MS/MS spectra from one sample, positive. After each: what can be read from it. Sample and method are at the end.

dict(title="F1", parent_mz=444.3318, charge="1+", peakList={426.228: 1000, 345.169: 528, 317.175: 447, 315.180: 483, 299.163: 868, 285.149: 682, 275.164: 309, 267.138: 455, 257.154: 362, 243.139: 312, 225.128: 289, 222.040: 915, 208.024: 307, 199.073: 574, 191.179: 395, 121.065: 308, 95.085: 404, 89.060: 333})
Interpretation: Ion C24H46NO6+, likely [M+NH4]+ of C24H42O6; structure open. Retention 10.5 min.

dict(title="F2", parent_mz=727.4570, charge="1+", peakList={727.460: (588, "precursor"), 301.180: (505, "C19H25O3+"), 221.154: (782, "C14H21O2+"), 209.132: (318, "C16H17+"), 203.143: (716, "C14H19O+"), 195.117: (341, "C15H15+"), 165.091: (771, "C10H13O2+"), 159.117: (338, "C12H15+"), 157.102: (516, "C12H13+"), 151.075: (327, "C9H11O2+"), 149.096: (1000, "C10H13O+"), 147.081: (373, "C10H11O+"), 145.101: (500, "C11H13+"), 143.086: (359, "C11H11+"), 121.101: (651, "C9H13+"), 119.086: (443, "C9H11+"), 107.085: (499, "C8H11+"), 105.070: (475, "C8H9+")})
Interpretation: Best ion formula, uncertain: C37H68NaO12+. This ion alone may not settle the call. Retention 10.5 min.

dict(title="F3", parent_mz=279.1591, peakList={219.057: 152, 149.023: (1000, "C8H5O3+")})
Interpretation: Ion C16H23O4+, likely [M+H]+ of C16H22O4; structure open. Likely class: Benzene and substituted derivatives. Retention 10.6 min.
Chance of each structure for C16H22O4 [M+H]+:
- Diisobutyl phthalate, CC(C)COC(=O)c1ccccc1C(=O)OCC(C)C: 0.26
- Octyl hydrogen phthalate, CCCCCCCCOC(=O)c1ccccc1C(=O)O: 0.12
- Dibutyl phthalate, CCCCOC(=O)c1ccccc1C(=O)OCCCC: 0.08
- MEHP, CCCCC(CC)COC(=O)c1ccccc1C(=O)O: 0.06
- 2-Methyl butyl propyl phthalate, CCCOC(=O)c1ccccc1C(=O)OCC(C)CC: 0.05
- other: 0.43

dict(title="F4", parent_mz=490.3739, charge="1+", peakList={490.374: (1000, "precursor"), 132.102: (177, "C6H14NO2+"), 104.107: (936, "C5H14NO+"), 86.097: (38, "C5H12N+")})
Interpretation: [M+H]+ of C26H51NO7; probably LDGCC 16:0, CCCCCCCCCCCCCCCC(=O)OCC(O)COC(OCC[N+](C)(C)C)C(=O)[O-] or a near isomer. Retention 10.5 min.
Chance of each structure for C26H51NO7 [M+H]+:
- LDGCC 16:0, CCCCCCCCCCCCCCCC(=O)OCC(O)COC(OCC[N+](C)(C)C)C(=O)[O-]: 0.84
- other: 0.16

dict(title="F5", parent_mz=458.3114, charge="1+", peakList={346.222: (44, "C17H32NO6+"), 342.264: (1000, "C19H36NO4+"), 286.201: (811, "C15H28NO4+"), 230.139: (723, "C11H20NO4+"), 174.077: (73, "C7H12NO4+"), 172.133: (85, "C9H18NO2+"), 171.102: (111, "C9H15O3+"), 158.118: (79, "C8H16NO2+"), 153.091: (346, "C9H13O2+"), 141.127: (293, "C9H17O+"), 125.096: (207, "C8H13O+"), 123.117: (48, "C9H15+"), 116.071: (65, "C5H10NO2+"), 102.055: (51, "C4H8NO2+")})
Interpretation: Best ion formula, uncertain: C24H44NO7+. Retention 10.4 min.

dict(title="F6", parent_mz=309.2060, charge="1+", peakList={309.207: (104, "precursor"), 291.138: 84, 277.180: (45, "C17H25O3+ loss of CH4O"), 253.143: (188, "C14H21O4+ loss of C4H8"), 249.185: (43, "C16H25O2+ loss of C2H4O2"), 221.117: (1000, "C13H17O3+ loss of C5H12O"), 203.107: 123, 193.122: (180, "C12H17O2+"), 179.107: (49, "C11H15O2+"), 175.112: (343, "C12H15O+"), 165.055: (103, "C9H9O3+"), 161.096: (131, "C11H13O+"), 137.060: (49, "C8H9O2+"), 133.101: (81, "C10H13+"), 133.065: (125, "C9H9O+"), 115.039: (948, "C5H7O3+"), 87.044: (140, "C4H7O2+"), 85.028: (920, "C4H5O2+")})
Interpretation: Ion C18H29O4+, likely [M+H]+ of C18H28O4; structure open. Retention 10.3 min.

dict(title="F7", parent_mz=484.3844, charge="1+", peakList={467.357: (132, "C24H51O8+ loss of NH3"), 327.201: (109, "C14H31O8+"), 229.216: (94, "C14H29O2+"), 177.112: (172, "C8H17O4+"), 133.086: (578, "C6H13O3+"), 117.091: (47, "C6H13O2+"), 107.085: (41, "C8H11+"), 95.086: (47, "C7H11+"), 89.060: (1000, "C4H9O2+"), 85.101: (212, "C6H13+")})
Interpretation: [M+NH4]+ of C24H50O8; a weak lead is CCCCCCCCCCOCCOCCOCCOCCOCCOCCOCCO or something close to it. Retention 10.3 min.
Chance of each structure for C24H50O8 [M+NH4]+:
- CCCCCCCCCCOCCOCCOCCOCCOCCOCCOCCO: 0.64
- other: 0.36

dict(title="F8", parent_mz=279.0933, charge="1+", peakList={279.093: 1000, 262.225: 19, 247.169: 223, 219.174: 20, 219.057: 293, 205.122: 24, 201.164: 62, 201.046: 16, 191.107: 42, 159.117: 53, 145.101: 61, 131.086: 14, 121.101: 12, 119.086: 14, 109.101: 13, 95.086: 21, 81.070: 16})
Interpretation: The ion is C18H16OP+. Retention 10.3 min.

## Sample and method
Source given for the study: environmental samples
MS platform: Q Exactive
Material: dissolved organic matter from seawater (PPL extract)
Extract: solid phase extraction (PPL), methanol
Method: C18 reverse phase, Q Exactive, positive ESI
Study: Lab ETNP 2017 and 2018
Accession: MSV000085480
